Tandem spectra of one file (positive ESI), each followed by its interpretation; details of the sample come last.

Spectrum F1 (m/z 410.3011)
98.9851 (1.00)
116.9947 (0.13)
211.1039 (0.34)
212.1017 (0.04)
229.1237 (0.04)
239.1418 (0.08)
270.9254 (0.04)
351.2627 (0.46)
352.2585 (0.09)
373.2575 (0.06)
C20H45NO5P+; most likely C20H41O5P as [M+NH4]+. No structure assigned. Likely class: Organic phosphoric acids and derivatives. Confidence 0.75. Observed at 7.1 min.
Assigned peaks: 352.2585 C17H39NO4P+ | 351.2627 C18H40O4P+ | 239.1418 C10H24O4P+ | 98.9851 H4O4P+
Possible structures for C20H41O5P [M+NH4]+ (probability): 14% CCCCCCCCCCOP(=O)(OCCCCCCCC)OC(C)=O (in silico) | 86% other

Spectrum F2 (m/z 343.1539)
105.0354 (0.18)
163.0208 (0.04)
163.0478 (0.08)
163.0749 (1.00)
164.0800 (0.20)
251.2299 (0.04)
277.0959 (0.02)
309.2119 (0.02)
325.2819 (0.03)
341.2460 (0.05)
[M+H]+ of C20H22O5; probably Di(propylene glycol) dibenzoate, CC(COCC(C)OC(=O)c1ccccc1)OC(=O)c1ccccc1 or a near isomer. Likely class: Benzene and substituted derivatives. A better scan would help confirm this. Confidence 0.79. Observed at 7.1 min.
Assigned peaks: 163.0749 C10H11O2+
Possible structures for C20H22O5 [M+H]+ (probability): 39% Di(propylene glycol) dibenzoate, CC(COCC(C)OC(=O)c1ccccc1)OC(=O)c1ccccc1 | 9% 2-(2-benzoyloxypropoxy)propyl benzoate, CC(COC(=O)c1ccccc1)OCC(C)OC(=O)c1ccccc1 | 8% 3-(3-benzoyloxypropoxy)propyl benzoate, O=C(OCCCOCCCOC(=O)c1ccccc1)c1ccccc1 | 7% 2-(1-benzoyloxypropan-2-yloxy)propyl benzoate, CC(COC(=O)c1ccccc1)OC(C)COC(=O)c1ccccc1 | 37% other

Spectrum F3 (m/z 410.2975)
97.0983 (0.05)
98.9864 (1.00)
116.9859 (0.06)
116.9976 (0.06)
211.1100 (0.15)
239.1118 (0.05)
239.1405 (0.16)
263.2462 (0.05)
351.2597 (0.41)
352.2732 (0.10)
Tentative composition C20H45NO5P+. A better scan would help confirm this. Confidence 0.76. Observed at 7.1 min.
Assigned peaks: 239.1405 C10H24O4P+

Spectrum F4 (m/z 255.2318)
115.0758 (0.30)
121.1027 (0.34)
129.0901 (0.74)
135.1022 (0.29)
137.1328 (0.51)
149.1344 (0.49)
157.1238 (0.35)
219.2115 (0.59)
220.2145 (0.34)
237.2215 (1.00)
Mass differences fit H2O to 237.2215, 2 H2O to 219.2115. Ranked ion formulas (unconfirmed): C16H31O2+ (52% of fragment height). If C16H31O2+: fragments: 237.2215 C16H29O+, 219.2115 C16H27+, 157.1238 C9H17O2+, 137.1328 C10H17+, 129.0901 C7H13O2+, 121.1027 C9H13+, 115.0758 C6H11O2+. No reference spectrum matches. Observed at 7.2 min.

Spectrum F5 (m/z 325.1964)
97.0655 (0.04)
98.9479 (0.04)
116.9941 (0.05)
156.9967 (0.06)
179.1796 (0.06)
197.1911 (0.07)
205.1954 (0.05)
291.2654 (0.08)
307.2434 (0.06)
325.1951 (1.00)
Tentative composition C16H30NaO5+. This ion alone may not settle the call. Observed at 7.2 min.

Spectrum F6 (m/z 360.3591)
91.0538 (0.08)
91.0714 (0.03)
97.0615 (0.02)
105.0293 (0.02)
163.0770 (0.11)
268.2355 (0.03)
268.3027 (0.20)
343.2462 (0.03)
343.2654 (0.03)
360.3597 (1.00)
[M]+ of C25H46N; probably Cetalkonium, CCCCCCCCCCCCCCCC[N+](C)(C)Cc1ccccc1 or a near isomer. Observed at 7.2 min.

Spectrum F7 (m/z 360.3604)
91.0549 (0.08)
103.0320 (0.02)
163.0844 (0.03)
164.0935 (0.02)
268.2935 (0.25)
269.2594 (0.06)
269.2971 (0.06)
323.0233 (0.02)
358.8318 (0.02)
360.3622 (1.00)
Tentative composition C25H46N+. A better scan would help confirm this. Observed at 7.2 min.

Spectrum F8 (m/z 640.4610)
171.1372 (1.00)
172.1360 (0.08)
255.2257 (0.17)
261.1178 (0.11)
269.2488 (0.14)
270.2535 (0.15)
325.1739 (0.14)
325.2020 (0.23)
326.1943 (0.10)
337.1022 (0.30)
C32H66NO11+; most likely C32H62O11 as [M+NH4]+. No structure assigned. Likely class: Fatty Acyls. A better scan would help confirm this. Confidence 0.90. Observed at 7.3 min.
Assigned peaks: 326.1943 C17H28NO5+ | 325.2020 C18H29O5+ | 269.2488 C17H33O2+ | 171.1372 C10H19O2+
Possible structures for C32H62O11 [M+NH4]+ (probability): 39% CCCCCCCC(=O)OCCOCCOCCOCCOCCOCCOCCOCCOC(=O)CCCCCCC | 4% CCCCCCCC(=O)OCCOCCOCCOCCOCCOCCOCCOCCOC(=O)C(CC)CCCC | 57% other

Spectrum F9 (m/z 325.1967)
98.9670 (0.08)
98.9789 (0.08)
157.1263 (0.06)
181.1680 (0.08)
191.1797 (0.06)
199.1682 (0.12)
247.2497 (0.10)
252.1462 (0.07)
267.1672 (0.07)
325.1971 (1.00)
Composition C16H30NaO5+; not identified further. This ion alone may not settle the call. Observed at 7.3 min.

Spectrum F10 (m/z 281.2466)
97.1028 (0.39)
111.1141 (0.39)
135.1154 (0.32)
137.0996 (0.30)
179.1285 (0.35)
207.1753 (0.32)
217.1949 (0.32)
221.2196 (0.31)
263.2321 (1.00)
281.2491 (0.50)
Tentative composition C18H33O2+. Much of the strong signal is not assigned to this ion. Observed at 7.3 min.

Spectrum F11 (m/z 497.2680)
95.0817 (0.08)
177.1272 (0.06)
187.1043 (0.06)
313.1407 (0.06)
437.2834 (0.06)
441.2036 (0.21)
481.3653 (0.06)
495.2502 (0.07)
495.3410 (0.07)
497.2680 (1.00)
Tentative composition C28H42NaO4S+. Observed at 7.4 min.

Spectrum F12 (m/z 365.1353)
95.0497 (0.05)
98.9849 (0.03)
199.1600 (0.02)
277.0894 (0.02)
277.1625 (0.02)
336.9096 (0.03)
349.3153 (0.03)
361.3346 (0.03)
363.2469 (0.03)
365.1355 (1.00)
Composition C20H22NaO5+; not identified further. This ion alone may not settle the call. Observed at 7.7 min.

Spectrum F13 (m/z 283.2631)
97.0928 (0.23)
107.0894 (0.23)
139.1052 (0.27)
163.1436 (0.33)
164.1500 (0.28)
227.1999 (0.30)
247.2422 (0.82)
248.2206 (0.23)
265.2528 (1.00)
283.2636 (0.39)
Composition C18H35O2+; not identified further. Much of the strong signal is not assigned to this ion. Observed at 7.8 min.

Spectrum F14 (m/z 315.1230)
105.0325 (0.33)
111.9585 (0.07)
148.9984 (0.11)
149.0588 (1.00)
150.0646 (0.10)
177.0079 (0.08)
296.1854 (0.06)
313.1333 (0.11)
[M+H]+ of C18H18O5, probably Diethylene glycol dibenzoate, O=C(OCCOCCOC(=O)c1ccccc1)c1ccccc1. A better scan would help confirm this. Confidence 0.87. Observed at 7.8 min.
Assigned peaks: 149.0588 C9H9O2+ (*CCOC(=O)c1ccccc1) | 105.0325 C7H5O+ benzoyl
Possible structures for C18H18O5 [M+H]+ (probability): 87% Diethylene glycol dibenzoate, O=C(OCCOCCOC(=O)c1ccccc1)c1ccccc1 | 13% other

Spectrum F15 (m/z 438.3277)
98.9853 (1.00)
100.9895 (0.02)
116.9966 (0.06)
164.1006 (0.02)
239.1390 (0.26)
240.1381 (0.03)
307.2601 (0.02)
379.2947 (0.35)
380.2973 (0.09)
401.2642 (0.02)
Tentative composition C22H49NO5P+. Confidence 0.57. Observed at 7.9 min.
Assigned peaks: 379.2947 C20H44O4P+ | 239.1390 C10H24O4P+ | 98.9853 H4O4P+
Possible structures for C22H45O5P [M+NH4]+ (probability): 46% didecoxyphosphoryl acetate, CCCCCCCCCCOP(=O)(OCCCCCCCCCC)OC(C)=O | 54% other

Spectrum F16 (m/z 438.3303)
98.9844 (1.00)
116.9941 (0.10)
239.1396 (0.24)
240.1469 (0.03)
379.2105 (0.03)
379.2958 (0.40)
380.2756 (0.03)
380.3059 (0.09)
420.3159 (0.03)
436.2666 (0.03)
Tentative composition C22H49NO5P+. Confidence 0.57. Observed at 7.9 min.
Assigned peaks: 379.2958 C20H44O4P+ | 239.1396 C10H24O4P+ | 98.9844 H4O4P+
Possible structures for C22H45O5P [M+NH4]+ (probability): 46% didecoxyphosphoryl acetate, CCCCCCCCCCOP(=O)(OCCCCCCCCCC)OC(C)=O | 54% other

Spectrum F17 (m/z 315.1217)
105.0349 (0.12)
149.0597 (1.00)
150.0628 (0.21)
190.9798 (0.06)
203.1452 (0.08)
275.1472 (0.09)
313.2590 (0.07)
[M+H]+ of C18H18O5, probably Diethylene glycol dibenzoate, O=C(OCCOCCOC(=O)c1ccccc1)c1ccccc1. Confidence 0.83. Observed at 7.9 min.
Assigned peaks: 149.0597 C9H9O2+ (*CCOC(=O)c1ccccc1) | 105.0349 C7H5O+ benzoyl
Possible structures for C18H18O5 [M+H]+ (probability): 83% Diethylene glycol dibenzoate, O=C(OCCOCCOC(=O)c1ccccc1)c1ccccc1 | 17% other

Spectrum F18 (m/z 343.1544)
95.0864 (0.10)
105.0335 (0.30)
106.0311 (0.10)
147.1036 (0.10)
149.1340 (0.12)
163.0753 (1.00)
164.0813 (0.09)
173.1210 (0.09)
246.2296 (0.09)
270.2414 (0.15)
[M+H]+ of C20H22O5, probably Di(propylene glycol) dibenzoate, CC(COCC(C)OC(=O)c1ccccc1)OC(=O)c1ccccc1. Confidence 0.72. Observed at 7.9 min.
Assigned peaks: 163.0753 C10H11O2+ (*CC(C)OC(=O)c1ccccc1) | 149.1340 C11H17+ | 105.0335 C7H5O+ benzoyl | 95.0864 C7H11+
Possible structures for C20H22O5 [M+H]+ (probability): 72% Di(propylene glycol) dibenzoate, CC(COCC(C)OC(=O)c1ccccc1)OC(=O)c1ccccc1 | 11% 3-(3-benzoyloxypropoxy)propyl benzoate, O=C(OCCCOCCCOC(=O)c1ccccc1)c1ccccc1 | 9% 2-(2-benzoyloxypropoxy)propyl benzoate, CC(COC(=O)c1ccccc1)OCC(C)OC(=O)c1ccccc1 | 8% other

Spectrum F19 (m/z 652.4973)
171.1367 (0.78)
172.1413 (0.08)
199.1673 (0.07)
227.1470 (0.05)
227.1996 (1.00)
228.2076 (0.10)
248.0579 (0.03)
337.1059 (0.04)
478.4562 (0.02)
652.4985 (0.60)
Tentatively CCCCCCCCCCCC(=O)OCCOCCOCCOCCOCCOCCOCCOC(=O)CCCCCCC or a related isomer (C34H66O10, [M+NH4]+). Likely class: Fatty Acyls. Confidence 0.66. Observed at 8.3 min.
Assigned peaks: 652.4985 C34H70NO10+ precursor | 227.1996 C14H27O2+ | 199.1673 C12H23O2+ | 171.1367 C10H19O2+
Possible structures for C34H66O10 [M+NH4]+ (probability): 66% CCCCCCCCCCCC(=O)OCCOCCOCCOCCOCCOCCOCCOC(=O)CCCCCCC | 34% other

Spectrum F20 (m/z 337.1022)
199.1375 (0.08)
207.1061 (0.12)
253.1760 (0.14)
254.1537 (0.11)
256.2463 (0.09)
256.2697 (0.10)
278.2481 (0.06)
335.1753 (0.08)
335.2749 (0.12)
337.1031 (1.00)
Composition C18H18NaO5+; not identified further. This ion alone may not settle the call. Observed at 8.3 min.

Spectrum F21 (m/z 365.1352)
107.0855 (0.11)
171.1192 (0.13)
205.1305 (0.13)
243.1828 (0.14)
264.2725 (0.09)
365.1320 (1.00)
Tentative composition C20H22NaO5+. This ion alone may not settle the call. Observed at 8.3 min.

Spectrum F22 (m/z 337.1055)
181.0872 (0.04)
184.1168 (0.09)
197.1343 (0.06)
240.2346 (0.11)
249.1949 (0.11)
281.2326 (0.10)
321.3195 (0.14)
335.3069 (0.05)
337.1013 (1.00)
Tentative composition C18H18NaO5+. This ion alone may not settle the call. Observed at 8.3 min.

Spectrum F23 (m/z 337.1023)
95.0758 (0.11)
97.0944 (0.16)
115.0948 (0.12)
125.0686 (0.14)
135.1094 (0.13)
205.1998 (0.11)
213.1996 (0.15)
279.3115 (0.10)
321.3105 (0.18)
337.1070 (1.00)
Tentative composition C18H18NaO5+. This ion alone may not settle the call. Observed at 8.5 min.

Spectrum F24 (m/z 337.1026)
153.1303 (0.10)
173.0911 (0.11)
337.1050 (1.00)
Composition C18H18NaO5+; not identified further. This ion alone may not settle the call. Observed at 8.5 min.

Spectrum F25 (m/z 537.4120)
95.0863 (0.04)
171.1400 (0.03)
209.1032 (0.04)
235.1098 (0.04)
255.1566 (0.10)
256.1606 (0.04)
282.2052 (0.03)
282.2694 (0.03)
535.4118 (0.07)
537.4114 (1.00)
By mass alone: 171.1400 C10H19O2+, 95.0863 C7H11+. No formula scored well. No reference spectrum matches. Observed at 8.7 min.

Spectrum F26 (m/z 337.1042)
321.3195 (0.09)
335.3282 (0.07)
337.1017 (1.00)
Tentative composition C18H18NaO5+. This ion alone may not settle the call. Observed at 8.9 min.

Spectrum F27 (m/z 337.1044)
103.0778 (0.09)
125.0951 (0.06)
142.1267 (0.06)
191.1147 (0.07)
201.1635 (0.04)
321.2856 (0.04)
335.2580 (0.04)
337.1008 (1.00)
Composition C18H18NaO5+; not identified further. This ion alone may not settle the call. Observed at 9.2 min.

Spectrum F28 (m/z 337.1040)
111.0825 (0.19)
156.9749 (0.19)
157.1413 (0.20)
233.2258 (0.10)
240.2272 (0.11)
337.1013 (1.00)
Tentative composition C18H18NaO5+. This ion alone may not settle the call. Observed at 9.3 min.

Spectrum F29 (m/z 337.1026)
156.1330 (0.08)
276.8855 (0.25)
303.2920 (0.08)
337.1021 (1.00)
Composition C18H18NaO5+; not identified further. This ion alone may not settle the call. Observed at 9.3 min.

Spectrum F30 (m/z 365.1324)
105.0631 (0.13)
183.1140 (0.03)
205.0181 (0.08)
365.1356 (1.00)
Tentative composition C20H22NaO5+. This ion alone may not settle the call. Observed at 9.5 min.

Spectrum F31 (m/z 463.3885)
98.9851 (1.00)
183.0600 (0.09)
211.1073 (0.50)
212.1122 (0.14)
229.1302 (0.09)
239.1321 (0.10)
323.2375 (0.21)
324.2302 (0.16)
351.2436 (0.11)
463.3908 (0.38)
C26H56O4P+; most likely C26H55O4P as [M+H]+. No structure assigned. Likely class: Organic phosphoric acids and derivatives. A better scan would help confirm this. Confidence 0.89. Observed at 9.6 min.
Assigned peaks: 463.3908 C26H56O4P+ precursor | 323.2375 C16H36O4P+ | 211.1073 C8H20O4P+ | 98.9851 H4O4P+
Possible structures for C26H55O4P [M+H]+ (probability): 42% decyl dioctyl phosphate, CCCCCCCCCCOP(=O)(OCCCCCCCC)OCCCCCCCC | 8% decyl bis(6-methylheptyl) phosphate, CCCCCCCCCCOP(=O)(OCCCCCC(C)C)OCCCCCC(C)C | 3% bis(2-ethylhexyl) 8-methylnonyl phosphate, CCCCC(CC)COP(=O)(OCCCCCCCC(C)C)OCC(CC)CCCC | 3% CCCCCCCCCCOP(=O)(OCC(CC)CCCC)OCC(CC)CCCC (in silico) | 44% other

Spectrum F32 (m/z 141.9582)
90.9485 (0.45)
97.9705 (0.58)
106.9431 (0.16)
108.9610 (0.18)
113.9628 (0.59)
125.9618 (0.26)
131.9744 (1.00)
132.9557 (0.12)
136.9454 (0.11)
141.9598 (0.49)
Reads as inorganic or metal-containing ion. A better scan would help confirm this. Confidence 0.78. Observed at 10.0 min.

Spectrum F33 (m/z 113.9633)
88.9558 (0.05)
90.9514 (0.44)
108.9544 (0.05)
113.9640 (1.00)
Likely iron adduct ion: FeC2H4NO+. A better scan would help confirm this. Confidence 0.95. Observed at 10.0 min.

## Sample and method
Sample origin: Homo sapiens
MS platform: maXis
Preparation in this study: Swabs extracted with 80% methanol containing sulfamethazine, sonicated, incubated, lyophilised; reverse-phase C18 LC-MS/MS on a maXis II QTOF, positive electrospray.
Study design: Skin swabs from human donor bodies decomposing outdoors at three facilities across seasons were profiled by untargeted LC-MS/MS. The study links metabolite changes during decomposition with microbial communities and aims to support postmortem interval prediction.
Run details: treatment: decomposition of donor body outdoors; clinical group: deceased; material: skin swab; method: reverse phase C18, positive ESI, maXis II; extract: 80% methanol
Project: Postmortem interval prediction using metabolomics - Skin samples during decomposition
